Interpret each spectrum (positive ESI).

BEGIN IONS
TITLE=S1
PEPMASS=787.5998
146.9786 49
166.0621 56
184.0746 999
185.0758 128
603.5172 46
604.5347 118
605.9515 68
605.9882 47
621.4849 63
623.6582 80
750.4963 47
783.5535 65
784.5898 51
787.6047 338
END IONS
Likely formula C43H80NO8P ([M+NH4]+, ion C43H84N2O8P+). Retention 10.2 min.
Fragment ions: 787.6047: C43H84N2O8P+ (precursor) | 604.5347: C38H70NO4+ | 166.0621: C5H13NO3P+

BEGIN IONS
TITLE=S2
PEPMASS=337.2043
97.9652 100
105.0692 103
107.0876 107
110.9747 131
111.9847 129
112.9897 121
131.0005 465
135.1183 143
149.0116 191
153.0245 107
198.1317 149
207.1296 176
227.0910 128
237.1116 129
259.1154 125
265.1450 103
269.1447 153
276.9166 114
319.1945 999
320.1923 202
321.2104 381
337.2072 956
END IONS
Mass differences fit H2O to 319.1945, C5H8 to 269.1447. No formula scored well. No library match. Retention 9.4 min.

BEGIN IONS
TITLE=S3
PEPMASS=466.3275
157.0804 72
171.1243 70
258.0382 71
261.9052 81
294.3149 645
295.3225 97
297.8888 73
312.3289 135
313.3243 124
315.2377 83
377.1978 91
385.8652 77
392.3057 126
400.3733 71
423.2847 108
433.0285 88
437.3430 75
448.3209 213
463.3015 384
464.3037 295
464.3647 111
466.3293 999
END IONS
Tentative composition C23H49NO6P+. A better scan would help confirm this. Retention 8.0 min.

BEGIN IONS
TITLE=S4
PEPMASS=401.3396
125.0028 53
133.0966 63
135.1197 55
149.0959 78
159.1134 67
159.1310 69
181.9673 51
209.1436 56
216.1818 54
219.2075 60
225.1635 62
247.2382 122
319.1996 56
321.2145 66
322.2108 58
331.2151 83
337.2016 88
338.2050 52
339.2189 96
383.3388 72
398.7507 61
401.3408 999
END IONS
Tentative composition C27H45O2+. A better scan would help confirm this. Retention 10.6 min.

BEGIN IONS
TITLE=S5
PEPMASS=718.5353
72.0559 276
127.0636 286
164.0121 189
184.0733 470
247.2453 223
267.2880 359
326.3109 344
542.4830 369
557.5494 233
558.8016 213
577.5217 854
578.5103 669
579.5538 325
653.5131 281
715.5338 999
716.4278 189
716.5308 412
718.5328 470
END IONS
Tentative composition C39H77NO8P+. Retention 12.1 min.
Fragment ions: 653.5131: C35H74O8P+ | 577.5217: C37H69O4+ | 247.2453: C18H31+ | 184.0733: C5H15NO4P+

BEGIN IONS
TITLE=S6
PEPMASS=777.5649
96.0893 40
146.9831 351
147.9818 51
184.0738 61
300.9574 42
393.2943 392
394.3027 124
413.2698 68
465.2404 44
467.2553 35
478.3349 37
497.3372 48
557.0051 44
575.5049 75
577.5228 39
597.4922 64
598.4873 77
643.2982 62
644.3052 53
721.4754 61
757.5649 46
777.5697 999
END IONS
Mass differences fit HF to 757.5649. No formula scored well. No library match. Retention 11.0 min.

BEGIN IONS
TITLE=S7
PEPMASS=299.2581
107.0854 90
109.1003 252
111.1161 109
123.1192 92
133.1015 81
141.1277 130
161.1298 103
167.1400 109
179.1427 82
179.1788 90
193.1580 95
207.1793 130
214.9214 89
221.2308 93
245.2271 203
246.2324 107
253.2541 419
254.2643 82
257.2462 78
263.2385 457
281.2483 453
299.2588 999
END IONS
Tentative composition C18H35O3+. The call may need more than this one scan. Retention 8.4 min.
Fragment ions: 299.2588: C18H35O3+ (precursor) | 281.2483: C18H33O2+ | 263.2385: C18H31O+ | 257.2462: C16H33O2+ | 253.2541: C17H33O+ | 245.2271: C18H29+ | 179.1788: C13H23+ | 141.1277: C9H17O+ | 133.1015: C10H13+ | 111.1161: C8H15+ | 109.1003: C8H13+ | 107.0854: C8H11+

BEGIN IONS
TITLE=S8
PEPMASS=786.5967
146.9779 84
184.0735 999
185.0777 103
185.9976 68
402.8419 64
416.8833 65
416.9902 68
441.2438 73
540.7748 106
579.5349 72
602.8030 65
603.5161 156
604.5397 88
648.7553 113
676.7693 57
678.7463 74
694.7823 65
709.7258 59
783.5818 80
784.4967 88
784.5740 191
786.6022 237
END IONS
Likely formula C44H85NO8P ([M]+, ion C44H85NO8P+). Retention 12.6 min.
Fragment ions: 786.6022: C44H85NO8P+ (precursor) | 579.5349: C37H71O4+ | 184.0735: C5H15NO4P+

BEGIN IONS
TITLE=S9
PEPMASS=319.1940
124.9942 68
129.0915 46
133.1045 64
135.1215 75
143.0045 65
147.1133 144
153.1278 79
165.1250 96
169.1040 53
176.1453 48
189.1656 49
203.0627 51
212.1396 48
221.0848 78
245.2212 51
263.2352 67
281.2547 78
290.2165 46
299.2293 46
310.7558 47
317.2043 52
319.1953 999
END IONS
No formula scored well. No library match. Retention 9.4 min.

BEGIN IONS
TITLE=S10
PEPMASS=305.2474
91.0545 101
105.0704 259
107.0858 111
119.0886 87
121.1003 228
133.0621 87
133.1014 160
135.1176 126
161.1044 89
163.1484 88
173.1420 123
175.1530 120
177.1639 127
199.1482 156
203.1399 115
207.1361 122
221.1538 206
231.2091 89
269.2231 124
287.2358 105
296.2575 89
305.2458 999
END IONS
Ion formula C20H33O2+; adduct and structure open. Retention 9.3 min.

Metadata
Instrument: maXis
Preparation in this study: Tooth scrapings extracted with 2:1:1 methanol-acetonitrile-water, sonicated, dried, redissolved in 80% methanol; UPLC Kinetex C18, maXis Q-TOF, positive ESI, m/z 50-2000, data-dependent MS/MS.
Study design: Subgingival and supragingival biofilms from adults with chronic periodontitis were sampled before and after a sodium hypochlorite or water rinse. Metabolite profiles were measured by LC-MS/MS and related to pocket depth and treatment over three visits.
Sample metadata: method: C18 reversed-phase UPLC, maXis Q-TOF, positive ESI; time: baseline (visit 1); clinical group: chronic periodontitis
Title: Periodontitis
